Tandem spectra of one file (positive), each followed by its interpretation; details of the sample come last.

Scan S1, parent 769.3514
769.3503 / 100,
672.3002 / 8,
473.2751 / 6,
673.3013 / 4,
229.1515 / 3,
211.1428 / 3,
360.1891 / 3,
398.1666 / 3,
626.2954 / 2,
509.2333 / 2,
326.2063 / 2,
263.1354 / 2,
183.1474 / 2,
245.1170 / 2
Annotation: Ion C39H50N6NaO9+, likely [M+Na]+ of C39H50N6O9; structure open. Likely class: Polypeptides. Another ion of the same compound would help confirm this. It comes off at 260 s.
Fragment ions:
m/z 229.1515 C9H22N2NaO3+
m/z 769.3503 C39H50N6NaO9+ (precursor)

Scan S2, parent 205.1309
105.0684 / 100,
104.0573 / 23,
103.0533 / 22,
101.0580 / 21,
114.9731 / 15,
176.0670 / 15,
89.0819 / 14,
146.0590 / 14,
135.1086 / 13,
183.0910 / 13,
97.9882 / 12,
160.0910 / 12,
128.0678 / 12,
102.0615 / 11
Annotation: Neutral losses: C3H9N to 146.0590. No confident formula. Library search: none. It comes off at 264 s.

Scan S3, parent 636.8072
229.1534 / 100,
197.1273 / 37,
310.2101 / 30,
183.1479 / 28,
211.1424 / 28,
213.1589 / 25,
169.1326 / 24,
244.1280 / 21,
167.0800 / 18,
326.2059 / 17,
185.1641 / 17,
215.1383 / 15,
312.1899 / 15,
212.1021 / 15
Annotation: No confident formula. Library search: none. It comes off at 236 s.

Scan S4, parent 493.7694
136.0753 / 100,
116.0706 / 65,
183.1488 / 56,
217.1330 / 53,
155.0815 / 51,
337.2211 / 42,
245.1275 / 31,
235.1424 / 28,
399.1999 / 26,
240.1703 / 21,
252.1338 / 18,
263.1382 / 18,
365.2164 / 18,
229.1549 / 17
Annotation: Low-mass fragments fit 116.0706 C5H10NO2+. No confident formula. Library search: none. It comes off at 250 s.

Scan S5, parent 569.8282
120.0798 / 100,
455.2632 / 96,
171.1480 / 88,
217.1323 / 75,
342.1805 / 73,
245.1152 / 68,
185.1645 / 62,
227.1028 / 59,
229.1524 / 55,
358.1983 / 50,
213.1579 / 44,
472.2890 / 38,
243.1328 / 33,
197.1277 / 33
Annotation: No confident formula. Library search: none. It comes off at 256 s.

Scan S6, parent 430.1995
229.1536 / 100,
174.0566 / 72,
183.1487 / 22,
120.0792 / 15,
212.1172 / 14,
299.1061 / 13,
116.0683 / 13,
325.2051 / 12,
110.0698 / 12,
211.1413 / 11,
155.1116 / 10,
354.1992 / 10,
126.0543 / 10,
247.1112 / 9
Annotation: Tentative composition C19H32N3O6S+. Likely class: Carboxylic acids and derivatives. This scan alone may not settle the call. It comes off at 254 s.
Fragment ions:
m/z 110.0698 C5H8N3+
m/z 120.0792 C8H10N+
m/z 126.0543 C6H8NO2+
m/z 183.1487 C10H19N2O+
m/z 212.1172 C13H14N3+
m/z 229.1536 C11H21N2O3+
m/z 299.1061 C13H19N2O4S+
m/z 354.1992 C17H28N3O5+ (C2H4OS lost)

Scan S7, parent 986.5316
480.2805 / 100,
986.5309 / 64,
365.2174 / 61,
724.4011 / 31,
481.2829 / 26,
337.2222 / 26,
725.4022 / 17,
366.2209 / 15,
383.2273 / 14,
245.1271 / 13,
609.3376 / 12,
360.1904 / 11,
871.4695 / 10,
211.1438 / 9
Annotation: [M+H]+ of C51H71N9O11; a weak lead is CCC(C)C(NC(=O)C1CCCN1C(=O)CNC(=O)C1CCCN1C(=O)C(Cc1ccccc1)NC(=O)C1CCCN1C(=O)C(Cc1ccc(O)cc1)NC(=O)C(N)C(C)C)C(=O)N1CCCC1C(=O)O or something close to it. Likely class: Carboxylic acids and derivatives. It comes off at 250 s.
Ranked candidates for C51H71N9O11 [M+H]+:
CCC(C)C(NC(=O)C1CCCN1C(=O)CNC(=O)C1CCCN1C(=O)C(Cc1ccccc1)NC(=O)C1CCCN1C(=O)C(Cc1ccc(O)cc1)NC(=O)C(N)C(C)C)C(=O)N1CCCC1C(=O)O (0.53)
CC(C)CC(NC(=O)C1CCCN1C(=O)CNC(=O)C1CCCN1C(=O)C(Cc1ccccc1)NC(=O)C1CCCN1C(=O)C(Cc1ccc(O)cc1)NC(=O)C(N)C(C)C)C(=O)N1CCCC1C(=O)O (in silico) (0.03)
something else (0.44)

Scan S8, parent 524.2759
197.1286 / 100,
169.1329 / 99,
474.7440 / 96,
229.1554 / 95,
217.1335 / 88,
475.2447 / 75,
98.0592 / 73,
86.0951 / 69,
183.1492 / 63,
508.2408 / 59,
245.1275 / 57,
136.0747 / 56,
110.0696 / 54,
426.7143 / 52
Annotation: Low-mass fragments fit 86.0951 C5H12N+. Commonly read as 86.0951 (leucine or isoleucine immonium), though other structures fit. No confident formula. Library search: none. It comes off at 239 s.

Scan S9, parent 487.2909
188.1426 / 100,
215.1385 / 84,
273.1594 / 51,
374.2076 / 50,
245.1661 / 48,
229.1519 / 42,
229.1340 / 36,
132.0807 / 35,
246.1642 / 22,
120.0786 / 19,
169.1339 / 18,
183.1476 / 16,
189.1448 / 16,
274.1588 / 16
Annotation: Ion C26H39N4O5+, likely [M+H]+ of C26H38N4O5; structure open. This scan alone may not settle the call. It comes off at 256 s.
Fragment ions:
m/z 132.0807 C9H10N+
m/z 169.1339 C9H17N2O+
m/z 183.1476 C10H19N2O+
m/z 188.1426 C13H18N+
m/z 215.1385 C10H19N2O3+
m/z 229.1340 C14H17N2O+
m/z 245.1661 C15H21N2O+
m/z 273.1594 C16H21N2O2+

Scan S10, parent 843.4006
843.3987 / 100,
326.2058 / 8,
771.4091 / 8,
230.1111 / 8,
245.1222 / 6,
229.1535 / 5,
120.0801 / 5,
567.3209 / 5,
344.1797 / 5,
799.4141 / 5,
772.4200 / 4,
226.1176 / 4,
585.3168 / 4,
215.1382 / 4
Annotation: Tentative composition C41H56N8NaO10+. Another ion of the same compound would help confirm this. It comes off at 277 s.
Fragment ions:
m/z 799.4141 C40H56N8NaO8+ (CO2 lost)
m/z 843.3987 C41H56N8NaO10+ (precursor)

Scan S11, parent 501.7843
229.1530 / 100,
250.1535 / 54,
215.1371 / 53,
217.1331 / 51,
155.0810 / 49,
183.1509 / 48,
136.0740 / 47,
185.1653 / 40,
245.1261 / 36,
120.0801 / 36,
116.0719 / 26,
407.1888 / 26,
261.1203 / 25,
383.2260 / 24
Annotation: Low-mass fragments fit 116.0719 C5H10NO2+. No confident formula. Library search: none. It comes off at 258 s.

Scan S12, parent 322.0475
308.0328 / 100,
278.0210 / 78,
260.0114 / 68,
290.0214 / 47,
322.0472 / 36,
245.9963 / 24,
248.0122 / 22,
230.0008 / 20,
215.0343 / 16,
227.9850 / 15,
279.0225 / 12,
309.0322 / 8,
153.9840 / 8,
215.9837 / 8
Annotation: Neutral losses: CH4O to 290.0214. Ranked ion formulas (unconfirmed): C13H12N3O5S+ (score 0.09, explains 97%). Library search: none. It comes off at 253 s.

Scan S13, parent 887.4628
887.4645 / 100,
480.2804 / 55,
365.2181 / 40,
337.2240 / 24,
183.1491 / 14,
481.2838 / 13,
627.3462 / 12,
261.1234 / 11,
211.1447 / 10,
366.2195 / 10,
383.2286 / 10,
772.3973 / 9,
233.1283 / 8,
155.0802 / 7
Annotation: Ion C46H63N8O10+, likely [M+H]+ of C46H62N8O10; structure open. Likely class: Carboxylic acids and derivatives. It comes off at 239 s.
Ranked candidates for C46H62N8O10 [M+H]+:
CCC(C)C(NC(=O)C1CCCN1C(=O)CNC(=O)C1CCCN1C(=O)C(Cc1ccccc1)NC(=O)C1CCCN1C(=O)C(N)Cc1ccc(O)cc1)C(=O)N1CCCC1C(=O)O (0.30)
CC(C)CC(NC(=O)C1CCCN1C(=O)CNC(=O)C1CCCN1C(=O)C(Cc1ccccc1)NC(=O)C1CCCN1C(=O)C(N)Cc1ccc(O)cc1)C(=O)N1CCCC1C(=O)O (in silico) (0.03)
something else (0.67)
Fragment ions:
m/z 183.1491 C10H19N2O+
m/z 211.1447 C11H19N2O2+
m/z 887.4645 C46H63N8O10+ (precursor)

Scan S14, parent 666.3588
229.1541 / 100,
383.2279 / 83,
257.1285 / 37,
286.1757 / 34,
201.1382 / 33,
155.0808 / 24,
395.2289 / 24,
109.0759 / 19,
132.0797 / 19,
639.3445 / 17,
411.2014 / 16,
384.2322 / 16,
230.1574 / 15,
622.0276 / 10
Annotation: Ion C34H48N7O7+, likely [M+H]+ of C34H47N7O7; structure open. It comes off at 274 s.
Fragment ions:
m/z 109.0759 C6H9N2+
m/z 132.0797 C9H10N+
m/z 155.0808 C7H11N2O2+
m/z 201.1382 C13H17N2+
m/z 229.1541 C11H21N2O3+
m/z 257.1285 C15H17N2O2+
m/z 639.3445 C33H47N6O7+ (HCN lost)

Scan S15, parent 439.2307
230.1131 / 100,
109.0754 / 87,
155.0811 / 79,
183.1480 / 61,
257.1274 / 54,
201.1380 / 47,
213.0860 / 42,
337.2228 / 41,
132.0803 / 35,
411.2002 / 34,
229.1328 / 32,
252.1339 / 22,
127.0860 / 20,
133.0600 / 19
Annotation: Neutral losses: C2H4 to 411.2002. No confident formula. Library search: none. It comes off at 259 s.

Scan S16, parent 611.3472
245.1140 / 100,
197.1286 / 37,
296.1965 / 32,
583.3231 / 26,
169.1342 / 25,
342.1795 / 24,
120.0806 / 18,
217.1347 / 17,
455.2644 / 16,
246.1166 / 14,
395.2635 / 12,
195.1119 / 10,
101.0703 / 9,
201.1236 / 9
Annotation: Low-mass fragments fit 101.0703 C4H9N2O+. No confident formula. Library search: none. It comes off at 252 s.

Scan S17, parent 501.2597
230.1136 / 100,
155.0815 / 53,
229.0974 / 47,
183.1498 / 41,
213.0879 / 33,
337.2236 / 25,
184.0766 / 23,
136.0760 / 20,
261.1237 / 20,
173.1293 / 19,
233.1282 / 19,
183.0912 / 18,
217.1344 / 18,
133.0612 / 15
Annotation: No confident formula. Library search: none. It comes off at 227 s.

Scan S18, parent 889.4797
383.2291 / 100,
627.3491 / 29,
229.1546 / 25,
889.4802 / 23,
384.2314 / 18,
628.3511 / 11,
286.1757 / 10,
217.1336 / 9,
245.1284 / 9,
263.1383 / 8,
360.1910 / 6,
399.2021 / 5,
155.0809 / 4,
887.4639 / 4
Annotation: [M+H]+ of C46H64N8O10; a weak lead is CCC(C)C(NC(=O)C1CCCN1C(=O)CNC(=O)C1CCCN1C(=O)C(Cc1ccccc1)NC(=O)C1CCCN1C(=O)C(Cc1ccc(O)cc1)NC(=O)C(N)C(C)C)C(=O)O or something close to it. Likely class: Carboxylic acids and derivatives. It comes off at 243 s.
Ranked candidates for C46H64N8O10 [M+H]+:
CCC(C)C(NC(=O)C1CCCN1C(=O)CNC(=O)C1CCCN1C(=O)C(Cc1ccccc1)NC(=O)C1CCCN1C(=O)C(Cc1ccc(O)cc1)NC(=O)C(N)C(C)C)C(=O)O (0.38)
something else (0.62)
Fragment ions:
m/z 155.0809 C7H11N2O2+
m/z 217.1336 C13H17N2O+
m/z 889.4802 C46H65N8O10+ (precursor)

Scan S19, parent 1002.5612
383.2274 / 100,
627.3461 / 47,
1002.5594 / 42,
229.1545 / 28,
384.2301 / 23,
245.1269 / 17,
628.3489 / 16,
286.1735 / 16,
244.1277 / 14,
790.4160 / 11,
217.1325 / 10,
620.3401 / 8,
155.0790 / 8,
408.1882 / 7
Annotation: Ion C52H76N9O11+, likely [M+H]+ of C52H75N9O11; structure open. It comes off at 258 s.
Fragment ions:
m/z 217.1325 C13H17N2O+
m/z 1002.5594 C52H76N9O11+ (precursor)

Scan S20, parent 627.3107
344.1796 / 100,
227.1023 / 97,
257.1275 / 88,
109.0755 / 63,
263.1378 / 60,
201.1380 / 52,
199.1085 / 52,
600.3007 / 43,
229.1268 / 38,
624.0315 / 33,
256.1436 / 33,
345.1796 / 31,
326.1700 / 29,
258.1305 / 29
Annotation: Neutral losses: HCN to 600.3007. No confident formula. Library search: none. It comes off at 271 s.

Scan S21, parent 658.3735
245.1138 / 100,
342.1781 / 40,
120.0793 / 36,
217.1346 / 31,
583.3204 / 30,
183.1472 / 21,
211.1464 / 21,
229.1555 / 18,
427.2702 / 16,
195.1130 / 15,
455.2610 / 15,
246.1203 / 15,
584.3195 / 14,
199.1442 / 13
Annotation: No confident formula. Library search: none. It comes off at 271 s.

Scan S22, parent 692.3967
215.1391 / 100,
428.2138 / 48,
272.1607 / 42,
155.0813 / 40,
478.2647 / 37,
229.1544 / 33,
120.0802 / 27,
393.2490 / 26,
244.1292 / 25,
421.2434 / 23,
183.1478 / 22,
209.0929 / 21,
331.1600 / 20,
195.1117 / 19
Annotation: Ion C33H54N7O9+, likely [M+H]+ of C33H53N7O9; structure open. This scan alone may not settle the call. It comes off at 228 s.
Fragment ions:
m/z 120.0802 C8H10N+
m/z 155.0813 C7H11N2O2+
m/z 195.1117 C10H15N2O2+
m/z 209.0929 C10H13N2O3+
m/z 215.1391 C10H19N2O3+
m/z 229.1544 C11H21N2O3+

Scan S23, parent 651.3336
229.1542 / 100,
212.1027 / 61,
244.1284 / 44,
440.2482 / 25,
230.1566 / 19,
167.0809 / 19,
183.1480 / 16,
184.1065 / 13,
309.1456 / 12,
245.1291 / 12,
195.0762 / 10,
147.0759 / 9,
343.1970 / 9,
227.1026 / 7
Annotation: Ion C30H47N6O10+, likely [M+H]+ of C30H46N6O10; structure open. This scan alone may not settle the call. It comes off at 243 s.
Fragment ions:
m/z 147.0759 C5H11N2O3+
m/z 167.0809 C8H11N2O2+
m/z 195.0762 C9H11N2O3+
m/z 212.1027 C9H14N3O3+
m/z 229.1542 C11H21N2O3+
m/z 244.1284 C10H18N3O4+

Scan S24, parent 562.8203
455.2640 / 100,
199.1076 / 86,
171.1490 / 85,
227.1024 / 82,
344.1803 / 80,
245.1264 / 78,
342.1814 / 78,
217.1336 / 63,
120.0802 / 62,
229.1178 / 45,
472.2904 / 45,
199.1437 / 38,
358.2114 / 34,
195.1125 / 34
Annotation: No confident formula. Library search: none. It comes off at 242 s.

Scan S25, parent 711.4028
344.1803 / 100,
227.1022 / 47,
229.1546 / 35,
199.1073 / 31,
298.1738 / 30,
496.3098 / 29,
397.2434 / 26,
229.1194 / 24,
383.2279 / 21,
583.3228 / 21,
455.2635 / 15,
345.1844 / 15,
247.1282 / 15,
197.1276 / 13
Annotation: No confident formula. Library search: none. It comes off at 262 s.

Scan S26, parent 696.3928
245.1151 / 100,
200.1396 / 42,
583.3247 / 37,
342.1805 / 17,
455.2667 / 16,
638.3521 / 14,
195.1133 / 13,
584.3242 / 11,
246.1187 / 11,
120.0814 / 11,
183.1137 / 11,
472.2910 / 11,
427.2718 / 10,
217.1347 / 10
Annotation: No confident formula. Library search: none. It comes off at 266 s.

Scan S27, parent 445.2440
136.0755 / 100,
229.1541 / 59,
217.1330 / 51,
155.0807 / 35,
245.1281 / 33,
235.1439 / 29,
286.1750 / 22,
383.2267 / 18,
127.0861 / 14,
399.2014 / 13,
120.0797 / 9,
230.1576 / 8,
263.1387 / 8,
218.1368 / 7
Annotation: Neutral losses: C2H6O to 399.2014. Ranked ion formulas (unconfirmed): C23H33N4O5+ (score 0.11, explains 97%). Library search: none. It comes off at 244 s.

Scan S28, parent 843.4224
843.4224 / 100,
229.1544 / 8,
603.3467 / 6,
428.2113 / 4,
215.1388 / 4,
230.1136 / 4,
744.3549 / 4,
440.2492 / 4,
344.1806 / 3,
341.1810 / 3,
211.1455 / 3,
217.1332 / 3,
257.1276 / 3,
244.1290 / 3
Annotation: Ion C38H60N8NaO12+, likely [M+Na]+ of C38H60N8O12; structure open. Another ion of the same compound would help confirm this. It comes off at 228 s.

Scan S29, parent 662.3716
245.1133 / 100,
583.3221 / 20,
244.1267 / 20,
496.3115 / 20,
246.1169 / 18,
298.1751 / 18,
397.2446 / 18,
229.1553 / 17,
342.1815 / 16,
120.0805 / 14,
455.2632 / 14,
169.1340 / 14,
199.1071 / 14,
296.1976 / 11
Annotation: No confident formula. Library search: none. It comes off at 253 s.

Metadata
Source given for the study: environmental samples
Instrument: maXis
Preparation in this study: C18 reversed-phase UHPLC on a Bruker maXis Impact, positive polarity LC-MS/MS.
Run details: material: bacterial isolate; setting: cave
Data set: Cave Bacteria Metabolic Profiling
Repository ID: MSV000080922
